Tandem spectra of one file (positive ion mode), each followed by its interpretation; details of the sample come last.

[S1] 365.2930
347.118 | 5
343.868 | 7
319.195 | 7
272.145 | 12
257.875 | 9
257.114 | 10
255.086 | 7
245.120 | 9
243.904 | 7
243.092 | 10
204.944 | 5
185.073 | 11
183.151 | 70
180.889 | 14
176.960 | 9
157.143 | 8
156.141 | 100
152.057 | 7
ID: Best ion formula, uncertain: C20H37N4O2+. A better scan would help confirm this. Some main peaks are unassigned, so the spectrum may be mixed. tR 1.7 min.

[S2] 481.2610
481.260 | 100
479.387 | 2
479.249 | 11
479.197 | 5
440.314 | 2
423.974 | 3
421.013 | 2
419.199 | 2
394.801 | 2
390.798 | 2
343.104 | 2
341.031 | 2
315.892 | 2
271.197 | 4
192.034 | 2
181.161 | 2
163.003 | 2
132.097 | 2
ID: Best ion formula, uncertain: C20H42NaO11+. This ion alone may not settle the call. tR 1.7 min.

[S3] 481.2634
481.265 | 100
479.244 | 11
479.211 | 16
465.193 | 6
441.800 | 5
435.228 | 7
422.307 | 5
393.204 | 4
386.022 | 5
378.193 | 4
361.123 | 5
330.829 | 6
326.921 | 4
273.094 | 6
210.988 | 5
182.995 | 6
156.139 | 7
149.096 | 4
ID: Best ion formula, uncertain: C20H42NaO11+. This ion alone may not settle the call. tR 1.7 min.

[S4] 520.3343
520.336 | 24 (precursor)
504.318 | 15
503.309 | 100 (C22H47O12+ (loss of NH3))
459.283 | 18
327.201 | 9 (C14H31O8+ (loss of C8H19NO4))
283.180 | 8
265.166 | 10 (C12H25O6+)
243.741 | 5
239.153 | 6
221.138 | 10 (C10H21O5+)
177.112 | 45 (C8H17O4+)
175.094 | 7
134.098 | 6
133.086 | 86 (C6H13O3+)
131.070 | 7 (C6H11O3+)
103.041 | 12
89.060 | 83 (C4H9O2+)
87.047 | 6
ID: [M+NH4]+ of C22H46O12, probably undecaethylene glycol, OCCOCCOCCOCCOCCOCCOCCOCCOCCOCCOCCO. tR 1.7 min.
Ranked candidates for C22H46O12 [M+NH4]+: undecaethylene glycol, OCCOCCOCCOCCOCCOCCOCCOCCOCCOCCOCCO, p=83%; other, p=17%

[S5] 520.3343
520.338 | 17 (precursor)
504.311 | 16
503.305 | 93 (C22H47O12+ (loss of NH3))
459.277 | 7 (C20H43O11+ (loss of C2H7NO))
371.229 | 7 (C16H35O9+ (loss of C6H15NO3))
327.211 | 6
309.195 | 13
265.169 | 9
222.142 | 5
221.140 | 21 (C10H21O5+)
178.116 | 5
177.113 | 49 (C8H17O4+)
175.100 | 6
133.086 | 100 (C6H13O3+)
117.092 | 5
103.039 | 17 (C4H7O3+)
89.059 | 70 (C4H9O2+)
87.044 | 9 (C4H7O2+)
ID: [M+NH4]+ of C22H46O12, probably undecaethylene glycol, OCCOCCOCCOCCOCCOCCOCCOCCOCCOCCOCCO. tR 1.8 min.
Ranked candidates for C22H46O12 [M+NH4]+: undecaethylene glycol, OCCOCCOCCOCCOCCOCCOCCOCCOCCOCCOCCO, p=83%; other, p=17%

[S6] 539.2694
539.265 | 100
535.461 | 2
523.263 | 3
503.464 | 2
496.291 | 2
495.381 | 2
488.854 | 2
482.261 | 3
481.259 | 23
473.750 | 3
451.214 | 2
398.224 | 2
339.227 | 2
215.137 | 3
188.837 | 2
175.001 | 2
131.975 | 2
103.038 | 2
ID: Fragments with one fitting formula: 103.038 C4H7O3+. tR 1.9 min.

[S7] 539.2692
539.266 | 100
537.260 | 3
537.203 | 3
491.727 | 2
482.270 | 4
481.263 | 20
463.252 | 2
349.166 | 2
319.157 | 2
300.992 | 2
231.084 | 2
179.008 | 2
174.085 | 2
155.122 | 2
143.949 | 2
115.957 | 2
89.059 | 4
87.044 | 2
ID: Fragments with one fitting formula: 89.059 C4H9O2+, 87.044 C4H7O2+. Often a marker: 89.059 (polyethylene glycol unit); isomers are possible. tR 2.0 min.

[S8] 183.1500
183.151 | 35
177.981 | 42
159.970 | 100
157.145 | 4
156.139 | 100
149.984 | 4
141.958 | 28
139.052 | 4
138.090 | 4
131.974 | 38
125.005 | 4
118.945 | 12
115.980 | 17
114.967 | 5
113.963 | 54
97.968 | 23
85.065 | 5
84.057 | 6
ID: Ion C10H19N2O+, likely [M+H]+ of C10H18N2O; structure open. Some main peaks are unassigned, so the spectrum may be mixed. tR 2.0 min.

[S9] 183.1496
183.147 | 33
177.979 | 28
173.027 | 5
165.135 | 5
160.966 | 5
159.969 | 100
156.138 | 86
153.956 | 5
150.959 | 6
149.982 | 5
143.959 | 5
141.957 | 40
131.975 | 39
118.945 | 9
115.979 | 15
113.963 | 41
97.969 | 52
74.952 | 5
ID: Ion C10H19N2O+, likely [M+H]+ of C10H18N2O; structure open. Some main peaks are unassigned, so the spectrum may be mixed. tR 2.0 min.

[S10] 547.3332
547.326 | 12 (precursor)
503.301 | 9
456.246 | 10
329.304 | 10 (C20H41O3+)
309.190 | 13 (C14H29O7+)
281.170 | 10
271.131 | 10 (C17H19O3+)
267.176 | 10
251.083 | 9
250.868 | 9
249.045 | 9 (C5H13O11+)
221.134 | 12 (C17H17+)
191.094 | 13
177.112 | 72 (C8H17O4+)
133.086 | 100 (C6H13O3+)
103.039 | 13 (C4H7O3+)
90.065 | 11
89.059 | 54 (C4H9O2+)
ID: [M+H]+ of C24H50O13, probably dodecaethylene glycol, OCCOCCOCCOCCOCCOCCOCCOCCOCCOCCOCCOCCO. tR 2.1 min.
Ranked candidates for C24H50O13 [M+H]+: dodecaethylene glycol, OCCOCCOCCOCCOCCOCCOCCOCCOCCOCCOCCOCCO, p=82%; OCCOCCOCCOCCOCCOCCCCOCCOCCOCCOCCOCCOO, p=6%; other, p=12%

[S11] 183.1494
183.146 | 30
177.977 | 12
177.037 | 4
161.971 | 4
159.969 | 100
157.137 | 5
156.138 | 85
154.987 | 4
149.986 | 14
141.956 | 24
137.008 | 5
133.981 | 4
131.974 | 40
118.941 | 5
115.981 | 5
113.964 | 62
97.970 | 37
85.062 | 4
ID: Ion C10H19N2O+, likely [M+H]+ of C10H18N2O; structure open. Some main peaks are unassigned, so the spectrum may be mixed. tR 2.1 min.

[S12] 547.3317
547.328 | 10 (precursor)
544.267 | 6
503.290 | 8
498.154 | 6
497.943 | 5
475.768 | 5
467.212 | 5
327.210 | 6
325.153 | 5
251.029 | 5
221.138 | 18 (C10H21O5+)
178.992 | 5
177.112 | 14 (C8H17O4+)
134.089 | 12
133.086 | 56 (C6H13O3+)
107.069 | 5 (C4H11O3+)
92.069 | 6
89.059 | 100 (C4H9O2+)
ID: [M+H]+ of C24H50O13, probably dodecaethylene glycol, OCCOCCOCCOCCOCCOCCOCCOCCOCCOCCOCCOCCO. tR 2.1 min.
Ranked candidates for C24H50O13 [M+H]+: dodecaethylene glycol, OCCOCCOCCOCCOCCOCCOCCOCCOCCOCCOCCOCCO, p=82%; OCCOCCOCCOCCOCCOCCCCOCCOCCOCCOCCOCCOO, p=4%; other, p=14%

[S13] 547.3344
547.342 | 9
544.248 | 8
529.303 | 11
525.733 | 7
504.325 | 6
504.136 | 9
367.085 | 6
324.181 | 7
307.752 | 6
267.166 | 6
239.207 | 8
177.115 | 32
175.090 | 9
161.049 | 6
134.093 | 6
133.085 | 100 (C6H13O3+)
107.071 | 7 (C4H11O3+)
89.059 | 44 (C4H9O2+)
ID: [M+H]+ of C24H50O13, probably dodecaethylene glycol, OCCOCCOCCOCCOCCOCCOCCOCCOCCOCCOCCOCCO. tR 2.1 min.
Ranked candidates for C24H50O13 [M+H]+: dodecaethylene glycol, OCCOCCOCCOCCOCCOCCOCCOCCOCCOCCOCCOCCO, p=82%; OCCOCCOCCOCCOCCOCCCCOCCOCCOCCOCCOCCOO, p=8%; other, p=10%

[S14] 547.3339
544.267 | 7
504.346 | 7
387.735 | 6
265.163 | 7
258.150 | 6
221.134 | 14
177.112 | 38 (C8H17O4+)
175.124 | 6
160.103 | 6
148.070 | 7
134.090 | 16
133.086 | 100 (C6H13O3+)
119.952 | 6
115.077 | 6
113.059 | 7 (C6H9O2+)
90.064 | 8
89.059 | 98 (C4H9O2+)
87.044 | 13 (C4H7O2+)
ID: [M+H]+ of C24H50O13, probably dodecaethylene glycol, OCCOCCOCCOCCOCCOCCOCCOCCOCCOCCOCCOCCO. tR 2.1 min.
Ranked candidates for C24H50O13 [M+H]+: dodecaethylene glycol, OCCOCCOCCOCCOCCOCCOCCOCCOCCOCCOCCOCCO, p=83%; OCCOCCOCCOCCOCCOCCCCOCCOCCOCCOCCOCCOO, p=4%; other, p=13%

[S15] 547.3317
547.331 | 12 (precursor)
503.310 | 4
221.139 | 9 (C10H21O5+)
177.113 | 51 (C8H17O4+)
175.099 | 3
134.090 | 5
133.086 | 83 (C6H13O3+)
131.070 | 5 (C6H11O3+)
90.062 | 3
89.059 | 100 (C4H9O2+)
87.044 | 9 (C4H7O2+)
ID: Tentatively dodecaethylene glycol, OCCOCCOCCOCCOCCOCCOCCOCCOCCOCCOCCOCCO (C24H50O13, [M+H]+). Likely class: Organooxygen compounds. tR 2.2 min.
Ranked candidates for C24H50O13 [M+H]+: dodecaethylene glycol, OCCOCCOCCOCCOCCOCCOCCOCCOCCOCCOCCOCCO, p=70%; other, p=30%

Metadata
Source: Homo sapiens
MS platform: maXis
Run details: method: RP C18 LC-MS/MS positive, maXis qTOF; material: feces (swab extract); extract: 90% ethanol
Dataset: AMG 500 antibiotics 09222016
Repository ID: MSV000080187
